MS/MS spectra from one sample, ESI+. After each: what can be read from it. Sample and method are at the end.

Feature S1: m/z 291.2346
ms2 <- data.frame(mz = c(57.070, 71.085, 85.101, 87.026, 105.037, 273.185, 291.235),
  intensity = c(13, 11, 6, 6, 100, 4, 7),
  annotation = c("C4H9+", "C5H11+", "C6H13+", "C4H7S+", "C4H9OS+", NA, "C16H35O2S+ (precursor)"))
Interpretation: Tentative composition C16H35O2S+. Confidence 0.54. Eluted at 301 s.

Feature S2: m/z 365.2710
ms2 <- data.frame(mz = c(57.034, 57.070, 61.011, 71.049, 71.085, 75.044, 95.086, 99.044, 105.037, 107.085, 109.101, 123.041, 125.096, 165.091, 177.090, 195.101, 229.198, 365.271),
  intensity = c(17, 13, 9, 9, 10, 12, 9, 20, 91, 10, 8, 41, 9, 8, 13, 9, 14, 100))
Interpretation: Fragments with one fitting formula: 125.096 C8H13O+, 109.101 C8H13+, 107.085 C8H11+, 99.044 C5H7O2+, 95.086 C7H11+, 75.044 C3H7O2+, 71.085 C5H11+, 71.049 C4H7O+, 57.070 C4H9+, 57.034 C3H5O+. No formula scored well. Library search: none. Eluted at 303 s.

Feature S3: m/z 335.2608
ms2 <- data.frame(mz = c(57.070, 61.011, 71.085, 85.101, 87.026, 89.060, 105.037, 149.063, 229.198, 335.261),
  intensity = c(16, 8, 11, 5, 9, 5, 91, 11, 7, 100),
  annotation = c("C4H9+", "C2H5S+", "C5H11+", "C6H13+", "C4H7S+", NA, "C4H9OS+", "C6H13O2S+", "C14H29S+", "C18H39O3S+ (precursor)"))
Interpretation: Likely formula C18H38O3S ([M+H]+, ion C18H39O3S+). Confidence 0.70. Eluted at 316 s.
Possible structures for C18H38O3S [M+H]+ (probability): 2-[2-(2-dodecylsulfanylethoxy)ethoxy]ethanol, CCCCCCCCCCCCSCCOCCOCCO, p=0.29; other, p=0.71

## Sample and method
Source given for the study: built environment
Mass spectrometer: Q Exactive
Run details: extract: 50% ethanol; surface location: door_handle_labOrOffice; method: C18 positive ESI Q Exactive Plus; setting: office building
Data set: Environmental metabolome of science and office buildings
